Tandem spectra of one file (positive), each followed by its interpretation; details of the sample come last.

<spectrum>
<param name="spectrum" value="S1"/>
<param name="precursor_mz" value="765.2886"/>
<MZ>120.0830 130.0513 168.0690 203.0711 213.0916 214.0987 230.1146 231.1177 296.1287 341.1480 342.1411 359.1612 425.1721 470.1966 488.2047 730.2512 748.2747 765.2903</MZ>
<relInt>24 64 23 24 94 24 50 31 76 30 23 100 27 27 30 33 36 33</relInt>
<annotation>"" "" "" "C12H11O3+" "C14H13O2+" "" "" "C18H15+" "C18H18NO3+" "C19H21N2O4+" "" "" "" "C17H32N3O12+" "" "" "" ""</annotation>
</spectrum>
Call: Tentative composition C34H45N4O16+. A better scan would help confirm this. Eluted at 194 s.

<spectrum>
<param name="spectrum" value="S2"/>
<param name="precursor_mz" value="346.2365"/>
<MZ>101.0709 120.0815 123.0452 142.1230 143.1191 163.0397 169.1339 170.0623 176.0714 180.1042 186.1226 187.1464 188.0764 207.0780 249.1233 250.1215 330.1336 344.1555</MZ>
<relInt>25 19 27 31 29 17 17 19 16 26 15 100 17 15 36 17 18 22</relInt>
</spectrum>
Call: Tentative composition C21H32NO3+. Some main peaks are unassigned, so the spectrum may be mixed. Eluted at 197 s.

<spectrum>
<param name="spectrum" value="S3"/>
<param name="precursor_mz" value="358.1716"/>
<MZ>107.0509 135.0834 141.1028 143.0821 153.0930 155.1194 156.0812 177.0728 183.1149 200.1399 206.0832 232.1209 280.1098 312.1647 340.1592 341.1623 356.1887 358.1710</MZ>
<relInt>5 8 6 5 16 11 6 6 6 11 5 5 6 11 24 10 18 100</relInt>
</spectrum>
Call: Precursor loses H2O to 340.1592, CH2O2 to 312.1647. Small ions: 156.0812 C11H10N+, 141.1028 C7H13N2O+. Eluted at 198 s.

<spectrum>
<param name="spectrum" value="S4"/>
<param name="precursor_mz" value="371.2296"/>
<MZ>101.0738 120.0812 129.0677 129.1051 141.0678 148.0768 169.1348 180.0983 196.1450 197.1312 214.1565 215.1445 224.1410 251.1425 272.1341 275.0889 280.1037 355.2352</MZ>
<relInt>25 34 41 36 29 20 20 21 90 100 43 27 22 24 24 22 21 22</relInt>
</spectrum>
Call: Small ions: 120.0812 C8H10N+. Eluted at 199 s.

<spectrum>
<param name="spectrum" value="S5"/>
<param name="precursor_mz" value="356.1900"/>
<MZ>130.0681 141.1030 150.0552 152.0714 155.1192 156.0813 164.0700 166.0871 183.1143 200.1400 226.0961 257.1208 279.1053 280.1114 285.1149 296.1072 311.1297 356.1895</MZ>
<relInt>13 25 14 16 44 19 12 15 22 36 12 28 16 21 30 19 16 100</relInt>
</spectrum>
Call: Precursor loses C2H7N to 311.1297. Small ions: 156.0813 C11H10N+, 152.0714 C8H10NO2+, 141.1030 C7H13N2O+. Eluted at 201 s.

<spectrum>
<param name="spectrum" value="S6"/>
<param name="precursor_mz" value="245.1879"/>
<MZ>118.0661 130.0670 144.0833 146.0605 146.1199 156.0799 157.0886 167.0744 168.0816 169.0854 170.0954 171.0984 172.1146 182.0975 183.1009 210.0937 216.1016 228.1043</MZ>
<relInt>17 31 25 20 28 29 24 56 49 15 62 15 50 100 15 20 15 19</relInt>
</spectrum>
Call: Unknown. Eluted at 202 s.

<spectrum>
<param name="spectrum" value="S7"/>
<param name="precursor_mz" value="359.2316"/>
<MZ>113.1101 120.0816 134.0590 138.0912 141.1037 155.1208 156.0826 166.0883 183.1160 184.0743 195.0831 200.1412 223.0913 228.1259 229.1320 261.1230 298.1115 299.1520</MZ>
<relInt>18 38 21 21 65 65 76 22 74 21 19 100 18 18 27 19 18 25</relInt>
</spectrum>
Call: Tentative composition C16H31N4O5+. A better scan would help confirm this. Eluted at 203 s.

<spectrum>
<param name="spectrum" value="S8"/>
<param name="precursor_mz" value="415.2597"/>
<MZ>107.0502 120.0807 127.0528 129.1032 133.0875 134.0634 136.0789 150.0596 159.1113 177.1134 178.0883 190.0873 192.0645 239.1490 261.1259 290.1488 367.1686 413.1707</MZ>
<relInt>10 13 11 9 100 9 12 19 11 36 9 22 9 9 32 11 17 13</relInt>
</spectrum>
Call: Small ions: 129.1032 C6H13N2O+, 120.0807 C8H10N+. Eluted at 205 s.

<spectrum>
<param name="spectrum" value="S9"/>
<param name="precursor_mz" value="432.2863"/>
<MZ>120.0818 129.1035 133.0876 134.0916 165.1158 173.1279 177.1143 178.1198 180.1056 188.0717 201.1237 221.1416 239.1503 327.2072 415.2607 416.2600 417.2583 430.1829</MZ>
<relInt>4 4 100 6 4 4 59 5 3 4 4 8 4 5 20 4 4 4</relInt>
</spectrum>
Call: Precursor loses NH3 to 415.2607. Candidate ion formulas, none certain: C24H38N3O4+ (86% of fragment height); C21H42N3O4S+ (86% of fragment height). Under C24H38N3O4+: fragments: 415.2607 C24H35N2O4+, 327.2072 C20H27N2O2+, 201.1237 C9H17N2O3+, 188.0717 C11H10NO2+. Eluted at 205 s.

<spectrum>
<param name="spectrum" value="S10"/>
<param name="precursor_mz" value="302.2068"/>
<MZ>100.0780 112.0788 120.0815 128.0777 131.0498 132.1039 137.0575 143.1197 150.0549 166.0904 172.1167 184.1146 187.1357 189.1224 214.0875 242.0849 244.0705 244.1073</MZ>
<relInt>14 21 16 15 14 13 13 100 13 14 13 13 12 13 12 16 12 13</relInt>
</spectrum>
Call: Not annotated. Eluted at 205 s.

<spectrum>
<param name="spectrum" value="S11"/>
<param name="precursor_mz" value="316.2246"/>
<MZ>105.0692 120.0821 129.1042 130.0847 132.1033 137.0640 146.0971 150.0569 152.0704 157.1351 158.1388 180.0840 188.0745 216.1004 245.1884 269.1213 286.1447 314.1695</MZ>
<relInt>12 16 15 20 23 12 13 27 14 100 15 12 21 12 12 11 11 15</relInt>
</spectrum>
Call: Tentative composition C15H30N3O4+. A better scan would help confirm this. Some main peaks are unassigned, so the spectrum may be mixed. Eluted at 208 s.

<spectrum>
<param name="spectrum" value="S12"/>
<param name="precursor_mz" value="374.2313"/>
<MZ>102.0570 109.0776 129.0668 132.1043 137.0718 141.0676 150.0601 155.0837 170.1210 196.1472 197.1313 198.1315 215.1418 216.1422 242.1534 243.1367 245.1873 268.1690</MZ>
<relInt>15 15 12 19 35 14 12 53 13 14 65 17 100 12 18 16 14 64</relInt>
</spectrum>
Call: Tentative composition C17H32N3O6+. A better scan would help confirm this. Eluted at 211 s.

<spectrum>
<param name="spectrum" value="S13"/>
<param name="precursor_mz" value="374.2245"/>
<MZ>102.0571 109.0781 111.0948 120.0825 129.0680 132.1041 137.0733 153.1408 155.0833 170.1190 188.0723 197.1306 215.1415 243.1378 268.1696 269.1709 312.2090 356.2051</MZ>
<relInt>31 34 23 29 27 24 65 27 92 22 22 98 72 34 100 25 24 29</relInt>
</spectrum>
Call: No annotation. Eluted at 212 s.

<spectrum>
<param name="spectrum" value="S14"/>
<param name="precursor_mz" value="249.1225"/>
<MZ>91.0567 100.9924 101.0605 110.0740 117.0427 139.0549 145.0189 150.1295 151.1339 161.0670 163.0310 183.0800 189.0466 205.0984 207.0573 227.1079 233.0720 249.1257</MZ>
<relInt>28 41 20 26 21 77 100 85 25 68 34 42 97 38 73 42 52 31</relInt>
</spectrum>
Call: Small ions: 101.0605 C5H9O2+. Eluted at 219 s.

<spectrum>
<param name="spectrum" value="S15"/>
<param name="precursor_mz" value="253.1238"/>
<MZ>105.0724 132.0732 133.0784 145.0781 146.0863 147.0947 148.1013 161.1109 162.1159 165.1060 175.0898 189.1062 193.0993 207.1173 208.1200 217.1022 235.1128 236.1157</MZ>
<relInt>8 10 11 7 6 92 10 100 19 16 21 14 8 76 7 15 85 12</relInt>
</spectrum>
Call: Precursor loses H2O to 235.1128, 2 H2O to 217.1022, CH2O2 to 207.1173, CH2O2 + H2O to 189.1062. Eluted at 220 s.

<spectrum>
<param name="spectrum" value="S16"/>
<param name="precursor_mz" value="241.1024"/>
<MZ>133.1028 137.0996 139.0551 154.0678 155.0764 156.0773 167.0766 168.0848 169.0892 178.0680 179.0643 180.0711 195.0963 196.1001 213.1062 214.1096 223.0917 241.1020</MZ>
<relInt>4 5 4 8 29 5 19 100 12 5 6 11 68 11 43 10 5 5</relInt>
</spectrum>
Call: Precursor loses CO to 213.1062, CH2O2 to 195.0963. Candidate ion formulas, none certain: C7H17N2O7+ (43% of fragment height). Eluted at 221 s.

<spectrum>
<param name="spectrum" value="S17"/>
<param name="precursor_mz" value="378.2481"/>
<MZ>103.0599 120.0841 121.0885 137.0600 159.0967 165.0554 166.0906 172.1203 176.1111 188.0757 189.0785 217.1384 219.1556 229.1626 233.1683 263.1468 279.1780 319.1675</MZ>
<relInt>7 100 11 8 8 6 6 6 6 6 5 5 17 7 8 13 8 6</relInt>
<annotation>"" "C5H14NS+" "" "C8H9O2+" "" "" "C6H16NO2S+" "" "C8H18NOS+" "" "" "" "" "C13H25OS+ (loss of C9H11NO)" "" "C16H23OS+ (loss of C6H13NO)" "C17H27OS+ (loss of C5H9NO)" ""</annotation>
</spectrum>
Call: Tentative composition C22H36NO2S+. A better scan would help confirm this. Eluted at 249 s.
Possible structures for C22H35NO2S [M+H]+ (probability): 3-phenyl-2-(tridecanethioylamino)propanoic acid, CCCCCCCCCCCCC(=S)NC(Cc1ccccc1)C(=O)O 0.24; not listed 0.76

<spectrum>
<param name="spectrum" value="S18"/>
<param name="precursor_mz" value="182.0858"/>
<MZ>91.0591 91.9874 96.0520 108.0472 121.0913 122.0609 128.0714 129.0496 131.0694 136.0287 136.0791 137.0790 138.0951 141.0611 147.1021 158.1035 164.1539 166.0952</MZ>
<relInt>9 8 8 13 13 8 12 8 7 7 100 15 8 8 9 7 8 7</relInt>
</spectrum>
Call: Precursor loses CH2O2 to 136.0791. Candidate ion formulas, none certain: C6H16NO3S+ (30% of fragment height). Eluted at 253 s.

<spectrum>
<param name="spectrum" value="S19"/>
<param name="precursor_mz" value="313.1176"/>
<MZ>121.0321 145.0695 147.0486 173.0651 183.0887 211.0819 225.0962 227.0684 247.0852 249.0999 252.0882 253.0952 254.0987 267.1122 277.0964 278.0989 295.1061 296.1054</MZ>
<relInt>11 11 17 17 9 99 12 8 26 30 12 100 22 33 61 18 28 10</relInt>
<annotation>"" "" "" "" "" "" "" "C14H11O3+ (loss of C3H6N2O)" "C16H11N2O+ (loss of CH6O3)" "C16H13N2O+ (loss of CH2O2 + H2O)" "" "C15H13N2O2+ (loss of C2H4O2)" "" "C16H15N2O2+ (loss of CH2O2)" "C17H13N2O2+ (loss of 2 H2O)" "" "C17H15N2O3+ (loss of H2O)" ""</annotation>
</spectrum>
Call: Tentative composition C17H17N2O4+. Eluted at 262 s.

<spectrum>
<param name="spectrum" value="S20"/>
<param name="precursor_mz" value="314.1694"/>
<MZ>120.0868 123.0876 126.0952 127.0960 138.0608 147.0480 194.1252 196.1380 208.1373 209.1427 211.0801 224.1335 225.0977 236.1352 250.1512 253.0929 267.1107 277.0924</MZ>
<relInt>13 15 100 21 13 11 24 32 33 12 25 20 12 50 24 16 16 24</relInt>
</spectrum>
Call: No confident match or formula. Eluted at 269 s.

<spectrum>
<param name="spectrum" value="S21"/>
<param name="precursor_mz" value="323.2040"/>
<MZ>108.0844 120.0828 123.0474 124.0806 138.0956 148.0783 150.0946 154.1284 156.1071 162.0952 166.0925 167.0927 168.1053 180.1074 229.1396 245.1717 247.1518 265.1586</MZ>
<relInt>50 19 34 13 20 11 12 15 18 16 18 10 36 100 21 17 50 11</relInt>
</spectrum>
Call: No confident match or formula. Eluted at 289 s.

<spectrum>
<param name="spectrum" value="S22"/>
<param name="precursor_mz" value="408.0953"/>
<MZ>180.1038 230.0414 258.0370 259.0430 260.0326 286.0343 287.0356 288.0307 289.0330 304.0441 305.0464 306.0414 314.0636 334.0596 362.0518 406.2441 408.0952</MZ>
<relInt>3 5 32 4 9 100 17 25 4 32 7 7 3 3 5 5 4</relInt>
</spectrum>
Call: Candidate ion formulas, none certain: C17H19N3O7P+ (89% of fragment height). Eluted at 292 s.

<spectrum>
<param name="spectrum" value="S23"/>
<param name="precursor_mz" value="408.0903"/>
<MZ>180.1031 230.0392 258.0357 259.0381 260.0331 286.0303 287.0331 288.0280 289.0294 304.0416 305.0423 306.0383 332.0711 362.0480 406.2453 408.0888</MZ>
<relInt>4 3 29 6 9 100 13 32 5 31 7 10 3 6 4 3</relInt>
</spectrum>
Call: No confident match or formula. Eluted at 293 s.

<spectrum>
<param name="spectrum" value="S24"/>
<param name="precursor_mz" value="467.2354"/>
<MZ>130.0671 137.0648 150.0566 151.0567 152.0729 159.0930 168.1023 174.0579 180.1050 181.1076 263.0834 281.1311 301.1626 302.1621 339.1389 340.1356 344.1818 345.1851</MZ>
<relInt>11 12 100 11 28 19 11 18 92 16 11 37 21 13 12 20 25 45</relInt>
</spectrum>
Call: Not annotated. Eluted at 294 s.

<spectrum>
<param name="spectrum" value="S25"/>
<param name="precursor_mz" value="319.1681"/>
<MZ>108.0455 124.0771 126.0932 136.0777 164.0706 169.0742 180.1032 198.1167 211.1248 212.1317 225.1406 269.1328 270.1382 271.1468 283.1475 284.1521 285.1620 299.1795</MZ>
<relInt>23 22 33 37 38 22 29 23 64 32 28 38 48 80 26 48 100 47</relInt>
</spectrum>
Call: Precursor loses 2 H2O to 283.1475. Eluted at 295 s.

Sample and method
Organisms in the study include: Homo sapiens, Rattus norvegicus
MS platform: maXis
Preparation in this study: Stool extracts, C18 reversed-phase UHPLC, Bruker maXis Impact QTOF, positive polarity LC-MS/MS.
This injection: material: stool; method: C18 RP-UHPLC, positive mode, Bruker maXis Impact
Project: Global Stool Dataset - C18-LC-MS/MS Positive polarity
